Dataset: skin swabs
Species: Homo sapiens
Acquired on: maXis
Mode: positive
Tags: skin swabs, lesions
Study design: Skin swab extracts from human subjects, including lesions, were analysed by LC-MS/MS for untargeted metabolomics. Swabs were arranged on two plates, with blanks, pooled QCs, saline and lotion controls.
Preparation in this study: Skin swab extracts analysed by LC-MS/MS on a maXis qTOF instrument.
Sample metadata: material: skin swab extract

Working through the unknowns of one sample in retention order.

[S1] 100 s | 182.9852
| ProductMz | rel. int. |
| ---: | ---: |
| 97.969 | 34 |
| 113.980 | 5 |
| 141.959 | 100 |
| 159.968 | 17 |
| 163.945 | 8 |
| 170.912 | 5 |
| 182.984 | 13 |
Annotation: Reads as inorganic or metal-containing ion. A better scan would help confirm this. (p = 0.78)

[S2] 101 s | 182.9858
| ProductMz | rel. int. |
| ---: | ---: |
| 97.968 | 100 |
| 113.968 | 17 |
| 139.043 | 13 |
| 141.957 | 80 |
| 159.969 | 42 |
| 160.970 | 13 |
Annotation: Reads as inorganic or metal-containing ion. (p = 0.80)

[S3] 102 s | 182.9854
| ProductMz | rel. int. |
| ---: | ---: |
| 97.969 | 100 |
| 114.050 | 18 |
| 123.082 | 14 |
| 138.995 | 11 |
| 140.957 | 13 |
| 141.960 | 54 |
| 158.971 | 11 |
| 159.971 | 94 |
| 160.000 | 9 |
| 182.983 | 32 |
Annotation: Reads as iron adduct ion (FeC5H7N2O2+). (p = 0.70)

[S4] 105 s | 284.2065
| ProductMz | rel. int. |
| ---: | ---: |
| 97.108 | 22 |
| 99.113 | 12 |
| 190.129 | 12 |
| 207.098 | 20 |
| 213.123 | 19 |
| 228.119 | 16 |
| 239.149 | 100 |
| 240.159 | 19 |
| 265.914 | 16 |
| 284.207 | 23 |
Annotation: The ion is C12H30NO6+. A better scan would help confirm this. Much of the strong signal is not assigned to this ion.

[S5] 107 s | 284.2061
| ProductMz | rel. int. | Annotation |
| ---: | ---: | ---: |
| 109.101 | 10 | C8H13+ |
| 149.135 | 21 |  |
| 202.800 | 11 |  |
| 221.138 | 11 | C10H21O5+ (C2H9NO lost) |
| 239.024 | 8 |  |
| 239.150 | 100 | C10H23O6+ (C2H7N lost) |
| 241.106 | 8 |  |
| 253.137 | 8 |  |
| 266.159 | 8 |  |
| 284.204 | 11 | C12H30NO6+ precursor |
Annotation: C12H30NO6+; most likely C12H26O6 as [M+NH4]+. No structure assigned. Class: Organooxygen compounds. A better scan would help confirm this. (p = 0.84).
Candidates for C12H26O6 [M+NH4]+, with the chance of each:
- 3,6,9,12,15-Pentaoxaheptadecan-1-ol, CCOCCOCCOCCOCCOCCO 44%
- none of these 56%

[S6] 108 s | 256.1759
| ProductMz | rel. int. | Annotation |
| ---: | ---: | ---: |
| 131.083 | 5 |  |
| 188.128 | 9 | C9H18NO3+ (CH8O3 lost) |
| 209.036 | 8 |  |
| 229.922 | 13 |  |
| 237.217 | 6 |  |
| 239.147 | 100 | C10H23O6+ (NH3 lost) |
| 240.158 | 8 |  |
| 241.149 | 6 |  |
| 241.821 | 4 |  |
Annotation: [M+NH4]+ of C10H22O6, probably pentaethylene glycol, OCCOCCOCCOCCOCCO. A better scan would help confirm this. (p = 0.82).
Candidates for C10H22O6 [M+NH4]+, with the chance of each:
- pentaethylene glycol, OCCOCCOCCOCCOCCO 82%
- none of these 18%

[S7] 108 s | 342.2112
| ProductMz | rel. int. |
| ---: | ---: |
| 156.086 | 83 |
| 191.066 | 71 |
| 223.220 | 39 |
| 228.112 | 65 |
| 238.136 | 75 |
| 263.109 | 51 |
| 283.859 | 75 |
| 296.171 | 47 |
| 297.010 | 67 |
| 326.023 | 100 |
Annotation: Losses from the precursor: C2H6O to 296.171.

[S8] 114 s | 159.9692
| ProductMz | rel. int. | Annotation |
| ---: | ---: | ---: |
| 97.967 | 21 |  |
| 99.968 | 11 |  |
| 100.935 | 13 |  |
| 141.959 | 100 | C4NO3S+ (H2O lost) |
Annotation: Tentative composition C4H2NO4S+. A better scan would help confirm this. (p = 0.80)

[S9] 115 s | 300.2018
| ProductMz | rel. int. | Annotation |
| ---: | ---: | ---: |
| 85.106 | 15 |  |
| 125.132 | 11 | C9H17+ |
| 127.145 | 12 |  |
| 130.043 | 14 |  |
| 131.089 | 20 |  |
| 178.114 | 10 |  |
| 239.146 | 14 | C10H23O6+ from *OCCOCCOCCOCCOCCO |
| 260.041 | 10 |  |
| 283.121 | 13 |  |
| 283.174 | 100 | C12H27O7+ (NH3 lost) |
Annotation: [M+NH4]+ of C12H26O7, probably Hexaethylene glycol, OCCOCCOCCOCCOCCOCCO. Class: Organooxygen compounds. A better scan would help confirm this. (p = 0.88).
Candidates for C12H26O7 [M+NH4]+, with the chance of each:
- Hexaethylene glycol, OCCOCCOCCOCCOCCOCCO 88%
- none of these 12%

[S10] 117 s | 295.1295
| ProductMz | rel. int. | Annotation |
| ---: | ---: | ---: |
| 120.082 | 47 | C8H10N+ |
| 166.086 | 100 | C9H12NO2+ |
| 167.098 | 21 |  |
| 182.081 | 29 | C9H12NO3+ |
| 232.101 | 29 |  |
| 236.882 | 21 |  |
| 268.968 | 21 |  |
| 279.104 | 40 |  |
| 293.132 | 19 |  |
| 295.126 | 33 | C14H19N2O5+ precursor |
Annotation: Tentatively Glutamylphenylalanine, NC(CCC(=O)NC(Cc1ccccc1)C(=O)O)C(=O)O (C14H18N2O5, [M+H]+). Class: Carboxylic acids and derivatives. (p = 0.66).
Candidates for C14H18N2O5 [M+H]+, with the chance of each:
- Glutamylphenylalanine, NC(CCC(=O)NC(Cc1ccccc1)C(=O)O)C(=O)O 66%
- 4-amino-4-[(1-carboxy-2-phenylethyl)carbamoyl]butanoic acid, NC(CCC(=O)O)C(=O)NC(Cc1ccccc1)C(=O)O 5%
- none of these 29%

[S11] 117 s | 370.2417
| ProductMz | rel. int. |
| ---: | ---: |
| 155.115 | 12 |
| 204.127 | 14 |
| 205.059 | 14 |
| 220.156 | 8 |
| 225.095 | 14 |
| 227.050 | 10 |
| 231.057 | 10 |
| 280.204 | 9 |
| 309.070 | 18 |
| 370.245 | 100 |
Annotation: Tentative composition C16H36NO8+. A better scan would help confirm this.

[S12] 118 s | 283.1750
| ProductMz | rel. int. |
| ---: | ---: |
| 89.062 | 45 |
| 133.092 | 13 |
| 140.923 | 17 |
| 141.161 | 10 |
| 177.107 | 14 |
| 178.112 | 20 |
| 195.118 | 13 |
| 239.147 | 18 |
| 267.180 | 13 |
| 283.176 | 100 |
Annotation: Tentative composition C12H27O7+.

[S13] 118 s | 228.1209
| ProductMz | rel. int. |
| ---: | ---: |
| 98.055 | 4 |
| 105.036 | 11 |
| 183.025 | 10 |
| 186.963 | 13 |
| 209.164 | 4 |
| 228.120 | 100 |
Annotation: Tentative composition C9H19NNaO4+. This ion alone may not settle the call.

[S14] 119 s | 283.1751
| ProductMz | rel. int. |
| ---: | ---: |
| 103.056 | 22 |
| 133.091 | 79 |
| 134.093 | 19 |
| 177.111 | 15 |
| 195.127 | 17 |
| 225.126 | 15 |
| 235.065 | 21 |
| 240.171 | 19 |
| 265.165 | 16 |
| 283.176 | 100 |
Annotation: Tentative composition C12H27O7+. Much of the strong signal is not assigned to this ion.

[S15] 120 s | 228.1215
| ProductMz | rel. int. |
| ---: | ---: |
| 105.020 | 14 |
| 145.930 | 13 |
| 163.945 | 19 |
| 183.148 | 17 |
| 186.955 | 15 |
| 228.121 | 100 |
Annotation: Tentative composition C9H19NNaO4+. This ion alone may not settle the call.

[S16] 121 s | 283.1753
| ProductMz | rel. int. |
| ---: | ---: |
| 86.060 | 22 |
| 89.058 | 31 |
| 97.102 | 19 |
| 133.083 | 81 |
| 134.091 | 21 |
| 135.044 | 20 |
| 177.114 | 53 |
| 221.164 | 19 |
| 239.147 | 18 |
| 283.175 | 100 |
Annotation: C12H27O7+; most likely C12H26O7 as [M+H]+. No structure assigned. Much of the strong signal is not assigned to this ion.

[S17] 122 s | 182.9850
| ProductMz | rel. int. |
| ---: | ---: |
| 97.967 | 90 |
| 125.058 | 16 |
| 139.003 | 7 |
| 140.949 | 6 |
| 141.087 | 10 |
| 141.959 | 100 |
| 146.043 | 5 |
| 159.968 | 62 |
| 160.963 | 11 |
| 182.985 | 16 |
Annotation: Reads as inorganic or metal-containing ion. (p = 0.80)

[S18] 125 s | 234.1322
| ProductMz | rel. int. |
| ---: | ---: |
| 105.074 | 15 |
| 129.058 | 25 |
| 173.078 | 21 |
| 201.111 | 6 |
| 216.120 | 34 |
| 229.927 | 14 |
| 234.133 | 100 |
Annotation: The ion is C10H20NO5+. A better scan would help confirm this.

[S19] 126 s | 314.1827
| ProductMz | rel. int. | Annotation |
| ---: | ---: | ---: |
| 85.100 | 15 | C6H13+ |
| 102.103 | 18 |  |
| 103.039 | 34 | C4H7O3+ |
| 175.100 | 23 |  |
| 243.159 | 12 |  |
| 251.143 | 19 |  |
| 263.139 | 14 |  |
| 264.078 | 14 |  |
| 296.174 | 18 |  |
| 297.153 | 100 | C12H25O8+ (NH3 lost) |
Annotation: C12H28NO8+; most likely C12H24O8 as [M+NH4]+. No structure assigned. A better scan would help confirm this. (p = 0.90)

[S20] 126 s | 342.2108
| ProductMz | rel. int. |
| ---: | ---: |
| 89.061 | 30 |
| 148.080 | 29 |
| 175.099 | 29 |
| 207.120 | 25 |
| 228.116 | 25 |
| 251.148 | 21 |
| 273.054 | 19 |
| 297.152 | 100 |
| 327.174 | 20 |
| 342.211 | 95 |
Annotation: Losses from the precursor: C2H7N to 297.152, C3H9NO2 to 251.148. Low-mass fragments fit 89.061 C4H9O2+. Ranked ion formulas (unconfirmed): C18H32NO3S+ (80% of fragment height).

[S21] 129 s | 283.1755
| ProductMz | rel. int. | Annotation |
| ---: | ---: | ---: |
| 89.062 | 19 |  |
| 90.064 | 8 |  |
| 91.052 | 4 | C7H7+ |
| 99.046 | 5 |  |
| 100.041 | 3 |  |
| 133.085 | 28 | C6H13O3+ |
| 177.112 | 26 | C8H17O4+ |
| 221.141 | 7 |  |
| 240.151 | 4 |  |
| 283.174 | 100 | C12H27O7+ precursor |
Annotation: [M+H]+ of C12H26O7; a weak lead is Hexaethylene glycol, OCCOCCOCCOCCOCCOCCO or something close to it. A better scan would help confirm this. (p = 0.59).
Candidates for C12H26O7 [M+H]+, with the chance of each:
- Hexaethylene glycol, OCCOCCOCCOCCOCCOCCO 35%
- none of these 65%

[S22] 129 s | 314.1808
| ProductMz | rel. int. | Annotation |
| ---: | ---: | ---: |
| 103.040 | 37 | C4H7O3+ |
| 133.086 | 17 | C6H13O3+ |
| 175.097 | 19 |  |
| 213.066 | 11 |  |
| 223.104 | 11 |  |
| 235.110 | 12 |  |
| 251.151 | 15 | C11H23O6+ (CH5NO2 lost) |
| 279.138 | 12 |  |
| 297.156 | 100 | C12H25O8+ (NH3 lost) |
| 298.157 | 31 |  |
Annotation: C12H28NO8+; most likely C12H24O8 as [M+NH4]+. No structure assigned. A better scan would help confirm this. (p = 0.90)

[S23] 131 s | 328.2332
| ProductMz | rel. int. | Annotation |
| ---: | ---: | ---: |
| 103.036 | 4 |  |
| 133.086 | 4 | C6H13O3+ |
| 177.115 | 4 |  |
| 265.135 | 4 |  |
| 283.175 | 85 | C12H27O7+ (C2H7N lost) |
| 284.177 | 18 |  |
| 311.137 | 4 |  |
| 328.232 | 100 | C14H34NO7+ precursor |
Annotation: Tentatively CCOCCOCCOCCOCCOCCOCCO (C14H30O7, [M+NH4]+). A better scan would help confirm this. (p = 0.57).
Candidates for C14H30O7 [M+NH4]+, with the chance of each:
- CCOCCOCCOCCOCCOCCOCCO 57%
- none of these 43%

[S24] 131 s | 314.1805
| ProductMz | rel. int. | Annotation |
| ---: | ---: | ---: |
| 103.038 | 11 | C4H7O3+ |
| 103.078 | 6 |  |
| 131.068 | 11 |  |
| 147.065 | 8 | C6H11O4+ |
| 175.096 | 8 |  |
| 251.151 | 13 | C11H23O6+ (CH5NO2 lost) |
| 252.154 | 6 |  |
| 279.145 | 14 | C12H23O7+ (H2O + NH3 lost) |
| 297.154 | 100 | C12H25O8+ (NH3 lost) |
| 298.156 | 26 |  |
Annotation: C12H28NO8+; most likely C12H24O8 as [M+NH4]+. No structure assigned. A better scan would help confirm this. (p = 0.90)

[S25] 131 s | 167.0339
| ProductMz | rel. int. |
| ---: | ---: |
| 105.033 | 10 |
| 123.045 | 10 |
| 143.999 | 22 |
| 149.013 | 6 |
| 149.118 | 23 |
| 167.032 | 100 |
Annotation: C8H7O4+; most likely C8H6O4 as [M+H]+. No structure assigned.

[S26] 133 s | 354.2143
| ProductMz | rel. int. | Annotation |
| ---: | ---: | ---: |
| 145.068 | 11 |  |
| 177.118 | 9 |  |
| 194.132 | 9 |  |
| 204.124 | 18 | C9H18NO4+ |
| 220.150 | 11 |  |
| 248.146 | 17 | C11H22NO5+ |
| 282.189 | 19 | C12H28NO6+ (C3H4O2 lost) |
| 310.186 | 100 | C13H28NO7+ (C2H4O lost) |
| 311.188 | 9 |  |
| 354.213 | 36 | C15H32NO8+ precursor |
Annotation: C15H32NO8+; most likely C15H31NO8 as [M+H]+. No structure assigned. A better scan would help confirm this. (p = 0.89)

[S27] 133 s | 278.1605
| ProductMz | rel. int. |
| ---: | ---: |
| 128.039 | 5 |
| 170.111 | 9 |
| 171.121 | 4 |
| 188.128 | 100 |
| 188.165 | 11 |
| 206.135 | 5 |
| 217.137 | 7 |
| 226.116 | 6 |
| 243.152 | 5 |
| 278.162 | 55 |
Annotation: Ranked ion formulas (unconfirmed): C12H24NO6+ (42% of fragment height).

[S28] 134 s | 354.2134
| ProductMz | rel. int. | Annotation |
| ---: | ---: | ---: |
| 116.069 | 76 | C5H10NO2+ |
| 143.121 | 35 |  |
| 160.109 | 40 |  |
| 171.100 | 37 | C9H15O3+ |
| 185.104 | 37 |  |
| 204.123 | 74 | C9H18NO4+ |
| 248.147 | 36 | C11H22NO5+ |
| 292.189 | 56 |  |
| 310.184 | 100 | C13H28NO7+ (C2H4O lost) |
| 354.209 | 99 | C15H32NO8+ precursor |
Annotation: C15H32NO8+; most likely C15H31NO8 as [M+H]+. No structure assigned. A better scan would help confirm this. (p = 0.90)

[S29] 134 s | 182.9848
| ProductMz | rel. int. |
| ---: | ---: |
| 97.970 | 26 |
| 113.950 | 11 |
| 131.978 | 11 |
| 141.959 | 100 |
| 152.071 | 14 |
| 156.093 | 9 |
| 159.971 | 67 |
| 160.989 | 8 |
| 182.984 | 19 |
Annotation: Reads as inorganic or metal-containing ion. (p = 0.80)

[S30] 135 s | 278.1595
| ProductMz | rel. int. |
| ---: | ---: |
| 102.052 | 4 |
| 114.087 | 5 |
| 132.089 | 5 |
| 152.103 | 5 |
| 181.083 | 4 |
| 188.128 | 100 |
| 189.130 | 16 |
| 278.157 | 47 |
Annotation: Ranked ion formulas (unconfirmed): C12H24NO6+ (37% of fragment height).

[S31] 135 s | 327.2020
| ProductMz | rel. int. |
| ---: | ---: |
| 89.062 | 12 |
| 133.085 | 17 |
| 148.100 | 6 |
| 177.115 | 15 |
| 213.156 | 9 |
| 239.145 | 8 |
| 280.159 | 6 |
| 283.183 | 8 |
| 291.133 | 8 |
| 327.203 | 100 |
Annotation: [M+H]+ of C14H30O8, probably heptaethylene glycol, OCCOCCOCCOCCOCCOCCOCCO.

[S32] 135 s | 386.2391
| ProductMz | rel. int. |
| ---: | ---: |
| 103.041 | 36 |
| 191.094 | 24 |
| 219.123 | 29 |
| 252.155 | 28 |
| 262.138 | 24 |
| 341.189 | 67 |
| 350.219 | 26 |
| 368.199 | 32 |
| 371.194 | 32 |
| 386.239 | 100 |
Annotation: Tentative composition C20H33N3NaO3+. A better scan would help confirm this.

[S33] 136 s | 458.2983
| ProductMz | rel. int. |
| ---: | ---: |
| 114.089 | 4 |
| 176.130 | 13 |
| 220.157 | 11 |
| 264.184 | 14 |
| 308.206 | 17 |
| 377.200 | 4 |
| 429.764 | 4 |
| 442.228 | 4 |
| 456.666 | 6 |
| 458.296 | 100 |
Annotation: Tentative composition C20H44NO10+. A better scan would help confirm this.

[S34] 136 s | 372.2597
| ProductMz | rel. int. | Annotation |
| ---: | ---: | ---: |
| 116.071 | 11 |  |
| 133.086 | 7 | C6H13O3+ |
| 177.112 | 13 | C8H17O4+ |
| 327.200 | 100 | C14H31O8+ (C2H7N lost) |
| 328.211 | 18 |  |
| 336.199 | 10 |  |
| 354.209 | 15 |  |
| 355.158 | 8 |  |
| 355.217 | 5 |  |
| 372.258 | 92 | C16H38NO8+ precursor |
Annotation: Tentative composition C16H38NO8+. The call may need more than this one scan. (p = 0.63)
